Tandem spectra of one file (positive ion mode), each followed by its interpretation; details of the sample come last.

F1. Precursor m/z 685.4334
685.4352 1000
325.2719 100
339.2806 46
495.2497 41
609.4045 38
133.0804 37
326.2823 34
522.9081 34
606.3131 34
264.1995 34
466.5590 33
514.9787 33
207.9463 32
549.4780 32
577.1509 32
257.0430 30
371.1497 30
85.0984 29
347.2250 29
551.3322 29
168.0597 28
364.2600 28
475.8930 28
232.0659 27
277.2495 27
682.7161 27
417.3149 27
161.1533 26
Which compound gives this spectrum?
Best ion formula, uncertain: C42H63NaO4P+. This ion alone may not settle the call. Observed at 8.9 min.

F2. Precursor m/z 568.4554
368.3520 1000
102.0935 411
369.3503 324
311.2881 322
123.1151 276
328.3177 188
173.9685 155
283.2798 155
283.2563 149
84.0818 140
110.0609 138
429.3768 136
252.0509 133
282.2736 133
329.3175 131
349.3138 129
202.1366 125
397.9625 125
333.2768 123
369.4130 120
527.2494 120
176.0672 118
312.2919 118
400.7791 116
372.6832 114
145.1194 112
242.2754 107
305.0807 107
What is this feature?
Best ion formula, uncertain: C33H62NO6+. A better scan would help confirm this. Observed at 8.5 min.

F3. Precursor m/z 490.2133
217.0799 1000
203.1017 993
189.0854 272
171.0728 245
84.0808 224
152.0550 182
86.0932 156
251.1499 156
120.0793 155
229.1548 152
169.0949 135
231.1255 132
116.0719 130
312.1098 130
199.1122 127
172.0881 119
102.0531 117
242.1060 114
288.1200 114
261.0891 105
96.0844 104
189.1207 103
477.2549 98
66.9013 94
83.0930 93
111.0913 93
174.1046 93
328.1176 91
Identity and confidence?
By mass alone: 111.0913 C6H11N2+, 84.0808 C5H10N+. Observed at 0.7 min.

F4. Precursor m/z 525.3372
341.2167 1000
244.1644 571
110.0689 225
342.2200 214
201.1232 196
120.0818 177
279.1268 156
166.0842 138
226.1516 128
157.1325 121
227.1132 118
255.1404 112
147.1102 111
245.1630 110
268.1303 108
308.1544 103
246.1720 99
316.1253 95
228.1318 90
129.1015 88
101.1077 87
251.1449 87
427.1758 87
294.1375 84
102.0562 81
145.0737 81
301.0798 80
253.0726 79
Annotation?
By mass alone: 101.1077 C5H13N2+. Observed at 0.8 min.

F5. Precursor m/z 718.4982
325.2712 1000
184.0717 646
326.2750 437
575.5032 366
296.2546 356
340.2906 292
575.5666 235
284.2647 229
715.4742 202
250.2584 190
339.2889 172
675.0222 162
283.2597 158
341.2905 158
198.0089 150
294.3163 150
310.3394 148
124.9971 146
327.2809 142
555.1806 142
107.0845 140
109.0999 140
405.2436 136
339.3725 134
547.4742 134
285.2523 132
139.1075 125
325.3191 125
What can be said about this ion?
Best ion formula, uncertain: C38H73NO9P+. A better scan would help confirm this. Estimated probability 0.70. Observed at 8.7 min.
Peak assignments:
  m/z 575.5032 C37H67O4+
  m/z 547.4742 C35H63O4+
  m/z 339.2889 C21H39O3+
  m/z 325.2712 C20H37O3+
  m/z 294.3163 C20H40N+
  m/z 184.0717 C5H15NO4P+
  m/z 109.0999 C8H13+
  m/z 107.0845 C8H11+

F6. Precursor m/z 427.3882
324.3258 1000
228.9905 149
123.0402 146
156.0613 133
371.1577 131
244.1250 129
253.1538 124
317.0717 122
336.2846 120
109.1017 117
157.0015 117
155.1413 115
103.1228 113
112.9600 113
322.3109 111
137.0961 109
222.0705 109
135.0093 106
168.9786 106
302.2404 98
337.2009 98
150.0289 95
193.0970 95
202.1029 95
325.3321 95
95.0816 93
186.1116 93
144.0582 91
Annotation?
Best ion formula, uncertain: C25H51N2O3+. Some main peaks are unassigned, so the spectrum may be mixed. Observed at 7.4 min.

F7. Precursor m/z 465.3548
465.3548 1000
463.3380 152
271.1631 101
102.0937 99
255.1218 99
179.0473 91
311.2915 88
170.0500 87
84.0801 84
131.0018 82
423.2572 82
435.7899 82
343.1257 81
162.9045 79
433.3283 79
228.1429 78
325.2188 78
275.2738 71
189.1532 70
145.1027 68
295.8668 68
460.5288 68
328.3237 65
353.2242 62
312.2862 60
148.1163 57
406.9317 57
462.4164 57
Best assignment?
Mass differences fit CH4O to 433.3283. By mass alone: 84.0801 C5H10N+. Observed at 9.0 min.

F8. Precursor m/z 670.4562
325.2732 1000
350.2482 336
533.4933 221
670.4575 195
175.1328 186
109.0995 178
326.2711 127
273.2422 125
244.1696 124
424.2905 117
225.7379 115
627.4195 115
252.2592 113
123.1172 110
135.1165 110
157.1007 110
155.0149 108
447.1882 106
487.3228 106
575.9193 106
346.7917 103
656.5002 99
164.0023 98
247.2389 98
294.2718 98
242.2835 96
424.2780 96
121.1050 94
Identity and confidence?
By mass alone: 157.1007 C12H13+, 135.1165 C10H15+, 123.1172 C9H15+. Observed at 8.9 min.

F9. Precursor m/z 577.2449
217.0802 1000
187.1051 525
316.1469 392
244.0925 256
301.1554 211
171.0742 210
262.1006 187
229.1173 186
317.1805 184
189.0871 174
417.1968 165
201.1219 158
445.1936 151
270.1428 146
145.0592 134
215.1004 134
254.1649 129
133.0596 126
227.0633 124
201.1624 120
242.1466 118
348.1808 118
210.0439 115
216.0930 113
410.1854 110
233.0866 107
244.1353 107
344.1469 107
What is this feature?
Likely formula C22H36N6O12 ([M+H]+, ion C22H37N6O12+). A better scan would help confirm this. Estimated probability 0.86. Observed at 0.6 min.
Peak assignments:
  m/z 445.1936 C18H29N4O9+
  m/z 410.1854 C14H28N5O9+
  m/z 317.1805 C13H25N4O5+
  m/z 270.1428 C12H20N3O4+
  m/z 254.1649 C16H20N3+
  m/z 244.0925 C9H14N3O5+
  m/z 242.1466 C6H20N5O5+
  m/z 233.0866 C7H13N4O5+
  m/z 217.0802 C8H13N2O5+
  m/z 201.1624 C15H21+
  m/z 201.1219 C9H17N2O3+
  m/z 133.0596 C4H9N2O3+

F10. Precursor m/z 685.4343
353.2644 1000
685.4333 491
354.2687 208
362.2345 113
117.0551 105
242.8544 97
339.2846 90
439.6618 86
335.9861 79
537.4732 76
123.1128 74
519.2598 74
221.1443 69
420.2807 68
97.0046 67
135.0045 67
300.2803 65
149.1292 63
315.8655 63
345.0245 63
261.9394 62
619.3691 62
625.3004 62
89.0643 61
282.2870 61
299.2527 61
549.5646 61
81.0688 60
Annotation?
Best ion formula, uncertain: C42H63NaO4P+. This ion alone may not settle the call. Observed at 8.5 min.

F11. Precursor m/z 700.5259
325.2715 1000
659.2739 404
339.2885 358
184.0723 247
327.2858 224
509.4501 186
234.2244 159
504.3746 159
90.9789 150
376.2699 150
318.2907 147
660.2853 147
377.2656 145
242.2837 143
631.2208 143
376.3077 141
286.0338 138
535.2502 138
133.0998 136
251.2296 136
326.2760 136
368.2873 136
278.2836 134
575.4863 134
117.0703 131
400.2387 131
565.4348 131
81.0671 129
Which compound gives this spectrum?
Best ion formula, uncertain: C39H75NO7P+. Observed at 8.7 min.

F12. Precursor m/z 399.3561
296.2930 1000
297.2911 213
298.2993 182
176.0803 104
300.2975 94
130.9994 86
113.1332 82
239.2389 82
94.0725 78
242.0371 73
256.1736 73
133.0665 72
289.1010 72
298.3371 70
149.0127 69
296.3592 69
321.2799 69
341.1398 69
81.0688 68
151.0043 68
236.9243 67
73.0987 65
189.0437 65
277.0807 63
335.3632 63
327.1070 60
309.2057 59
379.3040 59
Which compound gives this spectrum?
Likely formula C23H46N2O3 ([M+H]+, ion C23H47N2O3+). Class: Carboxylic acids and derivatives. Estimated probability 0.90. Observed at 6.7 min.
Possible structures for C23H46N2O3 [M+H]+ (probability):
  pendecamaine, CCCCCCCCCCCCCCCC(=O)NCCC[N+](C)(C)CC(=O)[O-], p=0.50
  other, p=0.50
Peak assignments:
  m/z 321.2799 C21H37O2+ loss of C2H10N2O
  m/z 297.2911 C18H37N2O+
  m/z 296.2930 C19H38NO+
  m/z 113.1332 C8H17+
  m/z 81.0688 C6H9+

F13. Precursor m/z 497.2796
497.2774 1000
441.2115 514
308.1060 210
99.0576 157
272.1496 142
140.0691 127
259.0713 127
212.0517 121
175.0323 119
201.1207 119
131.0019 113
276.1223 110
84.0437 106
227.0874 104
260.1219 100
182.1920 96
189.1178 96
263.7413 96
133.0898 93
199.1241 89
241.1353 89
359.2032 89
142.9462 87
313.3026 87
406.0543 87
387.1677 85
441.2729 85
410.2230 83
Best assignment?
Best ion formula, uncertain: C28H43NaO4P+. This ion alone may not settle the call. Observed at 8.3 min.

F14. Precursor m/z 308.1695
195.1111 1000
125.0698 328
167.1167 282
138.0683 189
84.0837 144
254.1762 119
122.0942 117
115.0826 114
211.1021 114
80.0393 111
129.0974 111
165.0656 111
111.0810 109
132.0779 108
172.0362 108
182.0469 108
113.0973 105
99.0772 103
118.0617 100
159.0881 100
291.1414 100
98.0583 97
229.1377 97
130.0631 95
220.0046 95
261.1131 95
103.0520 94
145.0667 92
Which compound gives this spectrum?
Best ion formula, uncertain: C13H26NO7+. The call may need more than this one scan. Some main peaks are unassigned, so the spectrum may be mixed. Observed at 2.0 min.

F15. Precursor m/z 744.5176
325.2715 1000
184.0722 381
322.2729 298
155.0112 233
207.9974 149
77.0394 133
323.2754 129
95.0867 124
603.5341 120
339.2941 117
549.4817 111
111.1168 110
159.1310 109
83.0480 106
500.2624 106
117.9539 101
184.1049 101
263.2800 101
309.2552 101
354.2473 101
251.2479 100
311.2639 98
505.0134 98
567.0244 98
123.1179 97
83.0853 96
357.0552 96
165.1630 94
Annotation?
Likely formula C40H76NO10P ([M+H-H2O]+, ion C40H75NO9P+). Class: Glycerophospholipids. Estimated probability 0.74. Observed at 8.8 min.
Peak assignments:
  m/z 603.5341 C39H71O4+
  m/z 325.2715 C20H37O3+
  m/z 322.2729 C20H36NO2+
  m/z 184.0722 C5H15NO4P+
  m/z 165.1630 C12H21+
  m/z 111.1168 C8H15+
  m/z 83.0853 C6H11+
  m/z 83.0480 C5H7O+
  m/z 77.0394 C6H5+

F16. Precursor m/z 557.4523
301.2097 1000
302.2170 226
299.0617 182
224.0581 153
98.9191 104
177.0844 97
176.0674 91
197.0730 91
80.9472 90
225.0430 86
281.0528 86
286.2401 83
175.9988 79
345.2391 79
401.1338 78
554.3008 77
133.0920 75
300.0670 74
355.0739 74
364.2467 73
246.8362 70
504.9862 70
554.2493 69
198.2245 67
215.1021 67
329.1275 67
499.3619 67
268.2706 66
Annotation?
Best ion formula, uncertain: C31H61N2O6+. Estimated probability 0.54. Observed at 9.0 min.
Peak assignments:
  m/z 345.2391 C17H33N2O5+
  m/z 301.2097 C15H29N2O4+
  m/z 215.1021 C9H15N2O4+

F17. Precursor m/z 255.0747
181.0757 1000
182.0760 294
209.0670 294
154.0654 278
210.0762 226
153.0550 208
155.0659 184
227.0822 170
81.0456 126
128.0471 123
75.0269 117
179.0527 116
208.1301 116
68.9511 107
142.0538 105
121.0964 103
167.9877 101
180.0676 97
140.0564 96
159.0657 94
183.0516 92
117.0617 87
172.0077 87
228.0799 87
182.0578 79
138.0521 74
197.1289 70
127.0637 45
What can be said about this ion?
Best ion formula, uncertain: C14H11N2O3+. Observed at 4.9 min.

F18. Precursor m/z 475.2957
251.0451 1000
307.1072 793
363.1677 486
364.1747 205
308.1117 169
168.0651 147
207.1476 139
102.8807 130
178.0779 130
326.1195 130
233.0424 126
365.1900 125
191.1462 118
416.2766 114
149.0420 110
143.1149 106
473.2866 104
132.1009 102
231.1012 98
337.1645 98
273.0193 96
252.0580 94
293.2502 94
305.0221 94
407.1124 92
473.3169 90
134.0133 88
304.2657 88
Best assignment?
Best ion formula, uncertain: C28H44O4P+. Estimated probability 0.54. Observed at 8.1 min.
Possible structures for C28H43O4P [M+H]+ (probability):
  CC(C)(C)CC(C)(C)c1ccc(OP(=O)(O)Oc2ccc(C(C)(C)CC(C)(C)C)cc2)cc1, p=0.29
  bis(4-tert-butylphenyl) 2-ethylhexyl phosphate, CCCCC(CC)COP(=O)(Oc1ccc(C(C)(C)C)cc1)Oc1ccc(C(C)(C)C)cc1, p=0.11
  bis(2,4-ditert-butylphenyl) hydrogen phosphate, CC(C)(C)c1ccc(OP(=O)(O)Oc2ccc(C(C)(C)C)cc2C(C)(C)C)c(C(C)(C)C)c1, p=0.03
  other, p=0.57
Peak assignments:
  m/z 363.1677 C20H28O4P+
  m/z 307.1072 C16H20O4P+
  m/z 251.0451 C12H12O4P+

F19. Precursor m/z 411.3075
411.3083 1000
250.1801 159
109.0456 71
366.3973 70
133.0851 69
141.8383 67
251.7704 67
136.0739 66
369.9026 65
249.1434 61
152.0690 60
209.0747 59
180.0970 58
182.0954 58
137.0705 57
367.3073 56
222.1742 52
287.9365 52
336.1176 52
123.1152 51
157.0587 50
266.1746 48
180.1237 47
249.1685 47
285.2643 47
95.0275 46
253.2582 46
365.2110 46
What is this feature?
Best ion formula, uncertain: C22H44NaO5+. This ion alone may not settle the call. Observed at 8.9 min.

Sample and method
Source given for the study: Homo sapiens
MS platform: maXis
Preparation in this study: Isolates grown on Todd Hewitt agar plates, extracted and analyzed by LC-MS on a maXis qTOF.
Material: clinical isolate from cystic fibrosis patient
Medium: Todd Hewitt agar
Project: CF Strains Todd Hewitt Agar
Tags: Cystic fibrosis, bacterial isolates
